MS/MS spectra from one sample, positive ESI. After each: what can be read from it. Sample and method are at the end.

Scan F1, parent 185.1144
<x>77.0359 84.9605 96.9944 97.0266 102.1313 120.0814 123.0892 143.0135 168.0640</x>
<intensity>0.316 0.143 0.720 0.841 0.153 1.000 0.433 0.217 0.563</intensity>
Likely inorganic or metal-containing ion. A better scan would help confirm this. (p = 0.78). RT = 4.9 min

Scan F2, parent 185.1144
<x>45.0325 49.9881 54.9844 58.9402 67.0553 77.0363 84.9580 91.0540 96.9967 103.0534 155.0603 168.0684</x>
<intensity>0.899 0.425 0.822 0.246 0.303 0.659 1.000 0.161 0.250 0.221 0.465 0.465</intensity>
Likely inorganic or metal-containing ion. A better scan would help confirm this. (p = 0.78). RT = 4.9 min

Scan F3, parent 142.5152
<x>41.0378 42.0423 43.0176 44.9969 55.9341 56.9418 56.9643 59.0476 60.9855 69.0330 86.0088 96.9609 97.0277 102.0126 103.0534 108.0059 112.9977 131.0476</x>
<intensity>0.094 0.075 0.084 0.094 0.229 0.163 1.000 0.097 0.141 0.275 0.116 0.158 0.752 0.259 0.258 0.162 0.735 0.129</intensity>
Formula: undetermined. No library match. RT = 4.9 min

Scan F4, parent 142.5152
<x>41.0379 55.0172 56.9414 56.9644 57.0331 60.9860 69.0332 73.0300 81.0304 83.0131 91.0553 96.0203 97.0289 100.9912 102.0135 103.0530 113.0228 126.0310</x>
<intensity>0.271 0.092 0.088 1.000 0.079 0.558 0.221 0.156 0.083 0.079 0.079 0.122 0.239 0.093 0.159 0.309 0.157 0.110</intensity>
Formula: undetermined. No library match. RT = 4.9 min

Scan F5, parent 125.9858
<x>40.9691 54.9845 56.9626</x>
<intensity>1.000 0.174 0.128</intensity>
Likely inorganic or metal-containing ion. (p = 0.65). RT = 4.9 min

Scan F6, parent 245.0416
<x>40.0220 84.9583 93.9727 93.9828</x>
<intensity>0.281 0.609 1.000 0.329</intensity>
Ion formula C11H10NaO5+; adduct and structure open. Another ion of the same compound would help confirm this. Much of the strong signal is not assigned to this ion. RT = 4.9 min

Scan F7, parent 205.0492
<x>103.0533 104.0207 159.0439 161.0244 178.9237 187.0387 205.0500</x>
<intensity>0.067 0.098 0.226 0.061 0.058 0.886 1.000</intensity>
<label>"C8H7+" "" "C10H7O2+" "" "" "C11H7O3+" "C11H9O4+ (precursor)"</label>
C11H9O4+; most likely C11H8O4 as [M+H]+. No structure assigned. (p = 0.84). RT = 4.9 min.
Ranked candidates for C11H8O4 [M+H]+: 8-hydroxy-8,9-dihydrofuro[2,3-h]chromen-2-one, O=c1ccc2ccc3c(c2o1)CC(O)O3, p=14%; something else, p=86%

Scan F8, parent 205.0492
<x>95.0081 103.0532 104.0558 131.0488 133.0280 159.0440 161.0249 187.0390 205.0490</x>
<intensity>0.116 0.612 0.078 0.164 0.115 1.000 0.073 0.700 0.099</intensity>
<label>"" "C8H7+" "" "C9H7O+" "C8H5O2+" "C10H7O2+" "" "C11H7O3+" "C11H9O4+ (precursor)"</label>
C11H9O4+; most likely C11H8O4 as [M+H]+. No structure assigned. (p = 0.86). RT = 4.9 min.
Ranked candidates for C11H8O4 [M+H]+: 8-hydroxy-8,9-dihydrofuro[2,3-h]chromen-2-one, O=c1ccc2ccc3c(c2o1)CC(O)O3, p=14%; something else, p=86%

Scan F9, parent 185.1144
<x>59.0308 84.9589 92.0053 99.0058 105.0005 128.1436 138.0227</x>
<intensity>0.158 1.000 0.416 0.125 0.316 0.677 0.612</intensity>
Likely inorganic or metal-containing ion. A better scan would help confirm this. (p = 0.78). RT = 4.9 min

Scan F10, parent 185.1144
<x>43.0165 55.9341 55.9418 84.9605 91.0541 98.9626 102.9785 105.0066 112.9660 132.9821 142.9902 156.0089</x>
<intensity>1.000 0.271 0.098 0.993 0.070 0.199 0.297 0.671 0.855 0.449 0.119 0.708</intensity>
Likely inorganic or metal-containing ion. A better scan would help confirm this. (p = 0.78). RT = 4.9 min

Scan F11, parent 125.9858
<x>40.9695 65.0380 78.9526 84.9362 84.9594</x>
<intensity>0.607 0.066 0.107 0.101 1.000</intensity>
Likely inorganic or metal-containing ion. A better scan would help confirm this. (p = 0.78). RT = 5.0 min

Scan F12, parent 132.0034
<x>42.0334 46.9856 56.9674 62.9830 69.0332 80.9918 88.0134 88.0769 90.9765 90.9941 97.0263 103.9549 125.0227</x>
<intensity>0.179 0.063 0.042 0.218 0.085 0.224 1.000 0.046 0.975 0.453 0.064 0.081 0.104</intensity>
Likely inorganic or metal-containing ion. A better scan would help confirm this. (p = 0.78). RT = 5.0 min

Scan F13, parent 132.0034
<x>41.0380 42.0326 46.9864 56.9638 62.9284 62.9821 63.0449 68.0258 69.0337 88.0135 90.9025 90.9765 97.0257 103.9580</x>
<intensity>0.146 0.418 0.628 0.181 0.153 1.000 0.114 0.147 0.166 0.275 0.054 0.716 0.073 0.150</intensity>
Likely inorganic or metal-containing ion. (p = 0.80). RT = 5.0 min

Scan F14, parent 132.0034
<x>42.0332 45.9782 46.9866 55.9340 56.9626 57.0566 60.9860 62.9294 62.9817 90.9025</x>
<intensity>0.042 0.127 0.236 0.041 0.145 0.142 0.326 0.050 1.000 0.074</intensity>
Likely inorganic or metal-containing ion. (p = 0.80). RT = 5.0 min

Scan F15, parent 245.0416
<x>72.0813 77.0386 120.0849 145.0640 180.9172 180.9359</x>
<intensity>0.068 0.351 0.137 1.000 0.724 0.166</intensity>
<label>"" "C6H5+" "" "" "" ""</label>
[M+Na]+ of C11H10O5; best candidate, uncertain: 2-Succinylbenzoate, O=C(O)CCC(=O)c1ccccc1C(=O)O. Another ion of the same compound would help confirm this. (p = 0.58). RT = 5.0 min

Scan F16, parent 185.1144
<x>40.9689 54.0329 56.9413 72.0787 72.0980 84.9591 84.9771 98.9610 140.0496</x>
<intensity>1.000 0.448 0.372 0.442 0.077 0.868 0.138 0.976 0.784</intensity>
Likely inorganic or metal-containing ion. A better scan would help confirm this. (p = 0.78). RT = 5.0 min

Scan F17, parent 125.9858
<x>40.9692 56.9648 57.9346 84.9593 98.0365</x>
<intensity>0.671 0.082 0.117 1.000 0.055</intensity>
Likely inorganic or metal-containing ion. (p = 0.80). RT = 5.0 min

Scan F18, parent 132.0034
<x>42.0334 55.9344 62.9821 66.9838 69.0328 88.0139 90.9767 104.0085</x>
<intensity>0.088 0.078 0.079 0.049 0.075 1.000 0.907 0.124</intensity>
Likely inorganic or metal-containing ion. A better scan would help confirm this. (p = 0.78). RT = 5.0 min

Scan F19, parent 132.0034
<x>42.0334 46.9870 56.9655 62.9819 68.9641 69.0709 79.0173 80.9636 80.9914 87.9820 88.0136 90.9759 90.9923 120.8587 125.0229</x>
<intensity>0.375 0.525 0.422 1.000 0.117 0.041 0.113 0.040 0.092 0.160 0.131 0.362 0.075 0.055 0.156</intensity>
Likely inorganic or metal-containing ion. (p = 0.80). RT = 5.0 min

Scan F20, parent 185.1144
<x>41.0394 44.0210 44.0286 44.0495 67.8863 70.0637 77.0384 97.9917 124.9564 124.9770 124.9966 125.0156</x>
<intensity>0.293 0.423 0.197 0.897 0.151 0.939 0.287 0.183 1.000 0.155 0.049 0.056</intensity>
Likely inorganic or metal-containing ion. A better scan would help confirm this. (p = 0.78). RT = 5.0 min

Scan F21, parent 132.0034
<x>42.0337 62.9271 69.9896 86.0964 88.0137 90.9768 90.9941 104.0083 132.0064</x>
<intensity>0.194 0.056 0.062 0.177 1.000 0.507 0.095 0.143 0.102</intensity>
Likely inorganic or metal-containing ion. A better scan would help confirm this. (p = 0.78). RT = 5.0 min

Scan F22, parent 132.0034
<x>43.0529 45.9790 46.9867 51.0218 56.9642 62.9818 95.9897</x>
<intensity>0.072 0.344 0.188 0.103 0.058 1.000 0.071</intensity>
Likely inorganic or metal-containing ion. (p = 0.80). RT = 5.0 min

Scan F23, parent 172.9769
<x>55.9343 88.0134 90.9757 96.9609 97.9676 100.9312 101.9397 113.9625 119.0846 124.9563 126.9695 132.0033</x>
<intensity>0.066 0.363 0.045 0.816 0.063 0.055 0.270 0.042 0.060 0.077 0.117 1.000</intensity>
Likely inorganic or metal-containing ion. (p = 0.80). RT = 5.0 min

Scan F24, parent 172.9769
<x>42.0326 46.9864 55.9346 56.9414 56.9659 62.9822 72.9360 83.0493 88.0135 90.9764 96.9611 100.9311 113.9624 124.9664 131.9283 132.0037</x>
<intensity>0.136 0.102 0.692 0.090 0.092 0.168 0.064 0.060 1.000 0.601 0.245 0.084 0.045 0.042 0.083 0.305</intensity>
Likely inorganic or metal-containing ion. (p = 0.80). RT = 5.0 min

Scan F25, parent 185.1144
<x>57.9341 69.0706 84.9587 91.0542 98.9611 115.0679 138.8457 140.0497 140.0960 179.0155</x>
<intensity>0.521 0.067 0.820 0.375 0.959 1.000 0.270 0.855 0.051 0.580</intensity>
Likely inorganic or metal-containing ion. A better scan would help confirm this. (p = 0.78). RT = 5.0 min

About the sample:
Source: Aspergillus section Flavi
MS platform: Agilent Quadrupole Time-of-Flight LC/MS
Sample metadata: time: 7 days; extract: isopropanol:ethyl acetate (1:3) with 1% formic acid; material: agar culture plugs; medium: Czapek yeast agar (CYA)
Data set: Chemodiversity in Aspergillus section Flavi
